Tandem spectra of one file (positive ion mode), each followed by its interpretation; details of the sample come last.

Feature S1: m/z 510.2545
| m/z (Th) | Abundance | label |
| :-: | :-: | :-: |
| 71.0497 | 53 | C4H7O+ |
| 85.0289 | 100 | C4H5O2+ |
| 85.0652 | 15 | C5H9O+ |
| 97.0287 | 8 | C5H5O2+ |
| 107.0859 | 10 | C8H11+ |
| 109.0650 | 6 | C7H9O+ |
| 111.0444 | 7 | C6H7O2+ |
| 123.1167 | 29 | C9H15+ |
| 127.0389 | 18 | C6H7O3+ |
| 129.0546 | 48 | C6H9O3+ |
| 131.0489 | 26 | C9H7O+ |
| 137.0597 | 23 | C8H9O2+ |
| 145.0493 | 41 | C6H9O4+ |
| 147.0440 | 7 | C9H7O2+ |
| 147.0648 | 17 | C6H11O4+ |
| 151.0753 | 6 | C9H11O2+ |
| 151.1117 | 96 | C10H15O+ |
| 153.1274 | 6 | C10H17O+ |
| 163.0601 | 16 | C6H11O5+ |
| 163.0749 | 91 | C10H11O2+ |
| 164.0917 | 8 | C6H14NO4+ |
| 169.1221 | 30 | C10H17O2+ |
| 175.0748 | 8 | C11H11O2+ |
| 179.0703 | 7 |  |
| 181.1218 | 28 | C11H17O2+ |
| 189.0909 | 6 | C12H13O2+ |
| 193.0856 | 24 | C11H13O3+ |
| 197.0806 | 16 | C10H13O4+ |
| 217.0859 | 7 | C13H13O3+ |
| 285.1116 | 10 |  |
| 297.1115 | 11 |  |
| 313.1642 | 8 | C16H25O6+ |
| 317.1391 | 19 |  |
| 325.1124 | 7 | C12H21O10+ |
| 331.1745 | 12 | C16H27O7+ |
| 341.1384 | 7 |  |
Call: Ion C22H40NO12+, likely [M+NH4]+ of C22H36O12; structure open. RT 271 s.

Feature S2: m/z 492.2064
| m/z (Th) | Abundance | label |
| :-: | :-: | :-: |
| 57.0342 | 3 |  |
| 69.0341 | 13 | C4H5O+ |
| 85.0289 | 14 | C4H5O2+ |
| 87.0445 | 25 | C4H7O2+ |
| 97.0287 | 23 | C5H5O2+ |
| 115.0391 | 74 | C5H7O3+ |
| 127.0390 | 5 | C6H7O3+ |
| 133.0495 | 69 | C5H9O4+ |
| 145.0493 | 5 | C6H9O4+ |
| 149.0593 | 5 | C9H9O2+ |
| 150.0762 | 6 | C5H12NO4+ |
| 153.0543 | 4 |  |
| 173.0596 | 3 |  |
| 181.0856 | 100 | C10H13O3+ |
| 191.0707 | 4 |  |
| 205.0858 | 12 | C12H13O3+ |
| 223.0968 | 2 |  |
| 277.1075 | 14 |  |
Call: [M+NH4]+ of C21H30O12; a weak lead is C=CCc1cc(OC)c(O)c(OC2OC(COC3OCC(O)(CO)C3O)C(O)C(O)C2O)c1 or something close to it. Class: Organooxygen compounds. RT 274 s.

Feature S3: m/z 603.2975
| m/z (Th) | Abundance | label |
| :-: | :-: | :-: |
| 167.0701 | 3 | C9H11O3+ |
| 168.0733 | 1 |  |
| 203.0530 | 1 |  |
| 423.2344 | 13 | C21H36NaO7+ |
| 425.2501 | 39 | C21H38NaO7+ |
| 603.2972 | 100 | C27H48NaO13+ (precursor) |
Call: Ion C27H48NaO13+, likely [M+Na]+ of C27H48O13; structure open. This scan alone may not settle the call. RT 278 s.
Possible structures for C27H48O13 [M+Na]+ (probability): C=CC(C)(CCC=C(C)CCC(OC1OC(CO)C(O)C(O)C1O)C(C)(C)O)OC1OC(CO)C(O)C(O)C1O (in silico) 0.11; C=CC(C)(CCC=C(C)CCC(O)C(C)(C)OC1OC(CO)C(O)C(O)C1O)OC1OC(CO)C(O)C(O)C1O (in silico) 0.04; none of these 0.85

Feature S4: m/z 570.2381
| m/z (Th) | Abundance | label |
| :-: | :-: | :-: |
| 94.0654 | 2 |  |
| 95.0495 | 33 | C6H7O+ |
| 105.0702 | 4 |  |
| 111.0442 | 2 |  |
| 133.0647 | 7 | C9H9O+ |
| 151.0752 | 15 | C9H11O2+ |
| 161.0595 | 26 |  |
| 179.0700 | 100 |  |
| 221.0801 | 2 |  |
| 239.0910 | 42 | C12H15O5+ |
Call: Ion C23H40NO15+, likely [M+NH4]+ of C23H36O15; structure open. RT 281 s.

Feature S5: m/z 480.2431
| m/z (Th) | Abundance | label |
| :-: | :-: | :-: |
| 85.0288 | 8 | C4H5O2+ |
| 85.0652 | 16 | C5H9O+ |
| 93.0702 | 6 | C7H9+ |
| 95.0495 | 6 | C6H7O+ |
| 97.0287 | 11 | C5H5O2+ |
| 107.0493 | 2 |  |
| 107.0859 | 5 | C8H11+ |
| 109.0649 | 5 | C7H9O+ |
| 109.1011 | 4 |  |
| 113.0236 | 3 |  |
| 121.0647 | 4 | C8H9O+ |
| 127.0389 | 16 | C6H7O3+ |
| 131.0334 | 2 |  |
| 135.0802 | 14 | C9H11O+ |
| 137.0594 | 5 | C8H9O2+ |
| 139.0754 | 4 | C8H11O2+ |
| 145.0493 | 41 | C6H9O4+ |
| 151.0755 | 4 | C9H11O2+ |
| 153.0907 | 44 | C9H13O2+ |
| 159.0284 | 2 |  |
| 163.0751 | 41 | C10H11O2+ |
| 169.0857 | 8 | C9H13O3+ |
| 171.1013 | 16 | C9H15O3+ |
| 181.0857 | 57 | C10H13O3+ |
| 199.0962 | 69 | C10H15O4+ |
| 211.0960 | 4 |  |
| 217.1068 | 23 | C10H17O5+ |
| 219.1736 | 2 |  |
| 229.1067 | 12 | C11H17O5+ |
| 237.1845 | 5 | C15H25O2+ |
| 247.1171 | 66 | C11H19O6+ |
| 265.1272 | 6 |  |
| 301.1640 | 8 | C15H25O6+ |
| 303.0495 | 42 |  |
| 304.0528 | 100 |  |
| 318.0682 | 5 |  |
Call: Ion C21H38NO11+, likely [M+NH4]+ of C21H34O11; structure open. RT 282 s.

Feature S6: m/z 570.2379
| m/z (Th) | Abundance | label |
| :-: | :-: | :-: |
| 95.0495 | 31 | C6H7O+ |
| 105.0700 | 4 |  |
| 133.0647 | 8 | C9H9O+ |
| 151.0751 | 15 | C9H11O2+ |
| 161.0594 | 28 |  |
| 179.0699 | 100 |  |
| 221.0803 | 3 |  |
| 239.0909 | 46 | C12H15O5+ |
Call: Ion C23H40NO15+, likely [M+NH4]+ of C23H36O15; structure open. RT 282 s.

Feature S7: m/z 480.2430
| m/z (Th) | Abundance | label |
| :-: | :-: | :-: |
| 57.0706 | 16 | C4H9+ |
| 69.0341 | 4 |  |
| 85.0289 | 15 | C4H5O2+ |
| 85.0652 | 27 | C5H9O+ |
| 93.0704 | 6 | C7H9+ |
| 95.0495 | 8 | C6H7O+ |
| 97.0287 | 15 | C5H5O2+ |
| 99.0444 | 4 |  |
| 105.0700 | 3 |  |
| 107.0492 | 5 | C7H7O+ |
| 107.0857 | 8 | C8H11+ |
| 109.0285 | 5 | C6H5O2+ |
| 109.0649 | 8 | C7H9O+ |
| 113.0234 | 4 |  |
| 121.0649 | 6 | C8H9O+ |
| 127.0389 | 25 | C6H7O3+ |
| 135.0803 | 18 | C9H11O+ |
| 137.0599 | 4 |  |
| 139.0751 | 4 | C8H11O2+ |
| 145.0494 | 40 | C6H9O4+ |
| 151.0751 | 7 | C9H11O2+ |
| 153.0906 | 16 | C9H13O2+ |
| 163.0751 | 41 | C10H11O2+ |
| 169.0856 | 17 | C9H13O3+ |
| 169.1219 | 6 | C10H17O2+ |
| 181.0856 | 75 | C10H13O3+ |
| 199.0961 | 76 | C10H15O4+ |
| 211.0955 | 5 |  |
| 217.1067 | 71 | C10H17O5+ |
| 227.0913 | 3 |  |
| 229.1068 | 23 | C11H17O5+ |
| 247.1171 | 69 | C11H19O6+ |
| 303.0494 | 41 |  |
| 304.0528 | 100 |  |
| 318.0679 | 6 |  |
| 427.1954 | 6 | C21H31O9+ |
Call: Ion C21H38NO11+, likely [M+NH4]+ of C21H34O11; structure open. RT 283 s.

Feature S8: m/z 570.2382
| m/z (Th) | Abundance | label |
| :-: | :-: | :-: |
| 94.0655 | 2 |  |
| 95.0495 | 30 | C6H7O+ |
| 105.0701 | 4 | C8H9+ |
| 133.0647 | 7 | C9H9O+ |
| 151.0752 | 16 | C9H11O2+ |
| 161.0594 | 28 |  |
| 179.0700 | 100 |  |
| 221.0805 | 2 |  |
| 239.0909 | 47 | C12H15O5+ |
Call: Ion C23H40NO15+, likely [M+NH4]+ of C23H36O15; structure open. RT 284 s.

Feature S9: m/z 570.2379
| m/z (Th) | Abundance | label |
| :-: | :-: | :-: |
| 94.0656 | 2 |  |
| 95.0494 | 30 | C6H7O+ |
| 105.0701 | 4 |  |
| 133.0647 | 8 | C9H9O+ |
| 137.0595 | 2 |  |
| 151.0752 | 14 | C9H11O2+ |
| 161.0594 | 30 |  |
| 165.0544 | 3 |  |
| 179.0700 | 100 |  |
| 183.0650 | 2 |  |
| 221.0807 | 3 |  |
| 239.0909 | 47 | C12H15O5+ |
Call: Ion C23H40NO15+, likely [M+NH4]+ of C23H36O15; structure open. RT 285 s.

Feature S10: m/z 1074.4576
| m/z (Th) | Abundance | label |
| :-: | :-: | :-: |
| 95.0494 | 8 | C6H7O+ |
| 105.0700 | 6 | C8H9+ |
| 133.0647 | 10 | C9H9O+ |
| 151.0751 | 5 | C9H11O2+ |
| 161.0594 | 43 |  |
| 179.0699 | 43 |  |
| 197.0805 | 2 |  |
| 215.0910 | 10 | C10H15O5+ |
| 221.0804 | 3 |  |
| 238.1071 | 3 |  |
| 239.0908 | 100 | C12H15O5+ |
| 256.1174 | 5 | C12H18NO5+ |
| 257.1014 | 8 | C12H17O6+ |
| 399.1277 | 4 |  |
| 401.1435 | 5 |  |
| 417.1384 | 7 |  |
Call: Ion formula probably C54H68N5O18+. Another ion of the same compound would help confirm this. RT 286 s.

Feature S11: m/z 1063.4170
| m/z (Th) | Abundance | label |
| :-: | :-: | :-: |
| 203.0523 | 8 | C6H12NaO6+ |
| 261.0729 | 22 | C12H14NaO5+ |
| 263.0892 | 2 |  |
| 279.0838 | 7 | C12H16NaO6+ |
| 363.1411 | 20 | C17H24NaO7+ |
| 441.1360 | 98 | C18H26NaO11+ |
| 543.2040 | 100 |  |
Call: Ion C46H72NaO26+, likely [2M+Na]+ of C23H36O13; structure open. Class: Prenol lipids. Another ion of the same compound would help confirm this. RT 287 s.

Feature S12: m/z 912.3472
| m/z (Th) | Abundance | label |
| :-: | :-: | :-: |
| 105.0701 | 5 | C8H9+ |
| 133.0646 | 7 | C9H9O+ |
| 151.0753 | 17 | C9H11O2+ |
| 161.0595 | 20 |  |
| 179.0700 | 100 |  |
| 239.0909 | 8 | C12H15O5+ |
Call: Ion C42H58NO21+, likely [M+NH4]+ of C42H54O21; structure open. RT 290 s.

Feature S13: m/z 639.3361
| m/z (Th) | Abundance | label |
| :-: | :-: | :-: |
| 69.0706 | 5 | C5H9+ |
| 71.0498 | 6 | C4H7O+ |
| 79.0548 | 6 | C6H7+ |
| 81.0704 | 30 | C6H9+ |
| 85.0286 | 5 | C4H5O2+ |
| 93.0702 | 19 | C7H9+ |
| 95.0495 | 11 | C6H7O+ |
| 95.0859 | 25 | C7H11+ |
| 105.0700 | 30 | C8H9+ |
| 107.0858 | 30 | C8H11+ |
| 109.1014 | 31 | C8H13+ |
| 119.0856 | 28 | C9H11+ |
| 121.1013 | 12 | C9H13+ |
| 123.1169 | 14 | C9H15+ |
| 127.0390 | 7 | C6H7O3+ |
| 127.1116 | 7 | C8H15O+ |
| 133.0647 | 16 | C9H9O+ |
| 133.1012 | 19 | C10H13+ |
| 135.1167 | 49 | C10H15+ |
| 139.0390 | 6 | C7H7O3+ |
| 147.1167 | 32 | C11H15+ |
| 149.0594 | 5 | C9H9O2+ |
| 149.1324 | 5 | C11H17+ |
| 151.0752 | 23 | C9H11O2+ |
| 153.1271 | 17 | C10H17O+ |
| 161.0595 | 24 |  |
| 161.1323 | 12 | C12H17+ |
| 175.1478 | 5 | C13H19+ |
| 179.0700 | 100 |  |
| 197.0806 | 55 | C10H13O4+ |
| 203.1792 | 41 | C15H23+ |
| 215.0905 | 7 |  |
| 221.1900 | 5 | C15H25O+ |
| 239.0909 | 70 | C12H15O5+ |
| 257.1016 | 13 | C12H17O6+ |
| 639.3364 | 19 | C33H51O12+ (precursor) |
Call: Ion formula probably C33H51O12+. RT 292 s.

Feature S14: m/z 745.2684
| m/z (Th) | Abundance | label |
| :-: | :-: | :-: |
| 69.0341 | 3 |  |
| 81.0341 | 2 |  |
| 85.0288 | 6 | C4H5O2+ |
| 93.0704 | 3 |  |
| 95.0495 | 4 | C6H7O+ |
| 105.0700 | 5 | C8H9+ |
| 107.0858 | 7 | C8H11+ |
| 109.0284 | 3 |  |
| 117.0700 | 5 | C9H9+ |
| 121.0649 | 2 |  |
| 127.0389 | 8 | C6H7O3+ |
| 133.0648 | 4 | C9H9O+ |
| 135.0804 | 42 | C9H11O+ |
| 145.0646 | 8 | C10H9O+ |
| 147.0439 | 100 | C9H7O2+ |
| 151.0752 | 5 | C9H11O2+ |
| 161.0595 | 7 |  |
| 163.0752 | 34 | C10H11O2+ |
| 165.0546 | 6 | C9H9O3+ |
| 173.0445 | 4 |  |
| 179.0700 | 17 |  |
| 181.0862 | 2 |  |
| 197.0806 | 22 | C10H13O4+ |
| 239.0909 | 15 | C12H15O5+ |
| 257.1013 | 4 | C12H17O6+ |
| 307.1161 | 4 |  |
| 325.1277 | 7 | C16H21O7+ |
| 327.1223 | 2 |  |
| 745.2712 | 3 | C37H45O16+ (precursor) |
Call: Ion formula probably C37H45O16+. RT 300 s.

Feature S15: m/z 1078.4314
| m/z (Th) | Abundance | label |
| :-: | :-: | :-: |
| 95.0494 | 4 |  |
| 147.0438 | 100 | C9H7O2+ |
| 151.0752 | 2 |  |
| 161.0595 | 5 |  |
| 163.0751 | 3 |  |
| 165.0544 | 12 | C9H9O3+ |
| 179.0700 | 15 |  |
| 181.0856 | 7 | C10H13O3+ |
| 239.0909 | 16 | C12H15O5+ |
| 327.1221 | 14 | C19H19O5+ |
| 345.1327 | 19 | C19H21O6+ |
| 457.1303 | 3 |  |
| 458.1340 | 2 |  |
Call: Ion formula probably C48H72NO26+. Another ion of the same compound would help confirm this. RT 300 s.

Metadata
Organism: Viburnum dentatum
MS platform: Orbitrap Fusion
Material: leaf
Setting: botanical garden, adult live plants
Data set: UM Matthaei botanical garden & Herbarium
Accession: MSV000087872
